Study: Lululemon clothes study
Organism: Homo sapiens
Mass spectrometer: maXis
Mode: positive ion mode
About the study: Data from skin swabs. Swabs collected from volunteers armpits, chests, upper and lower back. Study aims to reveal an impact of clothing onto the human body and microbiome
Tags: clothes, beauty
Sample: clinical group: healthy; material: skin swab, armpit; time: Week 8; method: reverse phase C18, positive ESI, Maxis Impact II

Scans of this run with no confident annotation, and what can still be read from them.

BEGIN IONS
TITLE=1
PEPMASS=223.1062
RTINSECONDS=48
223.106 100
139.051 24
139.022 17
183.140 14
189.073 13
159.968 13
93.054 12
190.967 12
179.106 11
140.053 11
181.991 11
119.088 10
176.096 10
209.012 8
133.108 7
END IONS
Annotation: Tentative composition C11H15N2O3+. This scan alone may not settle the call.

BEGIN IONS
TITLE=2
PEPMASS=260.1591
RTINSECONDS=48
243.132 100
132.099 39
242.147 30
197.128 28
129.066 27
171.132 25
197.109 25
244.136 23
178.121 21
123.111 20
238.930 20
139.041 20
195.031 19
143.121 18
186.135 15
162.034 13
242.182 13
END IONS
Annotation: Losses from the precursor: NH3 to 243.132, H2O to 242.147.

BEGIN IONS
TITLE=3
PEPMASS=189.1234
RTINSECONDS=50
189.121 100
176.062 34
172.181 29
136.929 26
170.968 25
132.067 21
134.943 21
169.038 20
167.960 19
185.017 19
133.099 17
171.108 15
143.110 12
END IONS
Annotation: Tentative composition C8H17N2O3+. This scan alone may not settle the call. Much of the strong signal is not assigned to this ion.

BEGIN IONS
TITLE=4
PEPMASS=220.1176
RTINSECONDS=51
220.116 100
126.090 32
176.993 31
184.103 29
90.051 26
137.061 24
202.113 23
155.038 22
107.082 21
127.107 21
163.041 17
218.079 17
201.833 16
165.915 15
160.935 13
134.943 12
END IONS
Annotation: The ion is C9H18NO5+. This scan alone may not settle the call. Much of the strong signal is not assigned to this ion.

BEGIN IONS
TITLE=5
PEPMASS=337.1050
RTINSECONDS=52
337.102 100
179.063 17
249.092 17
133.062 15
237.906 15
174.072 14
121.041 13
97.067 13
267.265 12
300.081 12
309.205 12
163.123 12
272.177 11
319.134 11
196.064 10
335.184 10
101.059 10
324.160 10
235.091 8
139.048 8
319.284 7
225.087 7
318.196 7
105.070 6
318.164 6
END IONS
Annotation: The ion is C18H18NaO5+. This ion alone may not settle the call.

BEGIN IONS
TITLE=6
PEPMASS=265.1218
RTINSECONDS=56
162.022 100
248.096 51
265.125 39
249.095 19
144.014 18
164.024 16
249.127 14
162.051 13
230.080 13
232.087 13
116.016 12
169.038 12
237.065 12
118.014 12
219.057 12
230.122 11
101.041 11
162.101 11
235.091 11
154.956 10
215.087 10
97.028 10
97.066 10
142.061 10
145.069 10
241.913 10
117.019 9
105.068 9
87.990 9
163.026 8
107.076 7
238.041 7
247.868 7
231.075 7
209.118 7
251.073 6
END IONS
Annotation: Tentative composition C10H21N2O4S+. This scan alone may not settle the call. Estimated probability 0.77.
Fragment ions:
m/z 248.096 C10H18NO4S+ (NH3 lost)
m/z 215.087 C9H15N2O2S+ (CH6O2 lost)
m/z 209.118 C9H21O3S+ (CN2O lost)
m/z 162.022 C5H8NO3S+
m/z 145.069 C7H13OS+
m/z 118.014 C3H4NO4+
m/z 117.019 C4H5O4+
m/z 116.016 C4H6NOS+
m/z 105.068 C8H9+
m/z 101.041 C5H9S+
m/z 97.066 C6H9O+
m/z 97.028 C5H5O2+

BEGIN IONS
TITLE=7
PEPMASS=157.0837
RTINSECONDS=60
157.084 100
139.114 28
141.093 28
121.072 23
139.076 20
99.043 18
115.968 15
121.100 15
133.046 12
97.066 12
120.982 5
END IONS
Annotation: Tentative composition C6H14NaO3+. This scan alone may not settle the call.

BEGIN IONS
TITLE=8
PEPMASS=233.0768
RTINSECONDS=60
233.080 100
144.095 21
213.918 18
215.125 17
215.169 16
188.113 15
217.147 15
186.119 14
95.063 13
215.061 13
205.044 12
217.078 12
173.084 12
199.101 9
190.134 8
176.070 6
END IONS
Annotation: Tentative composition C11H14NaO4+. This ion alone may not settle the call.
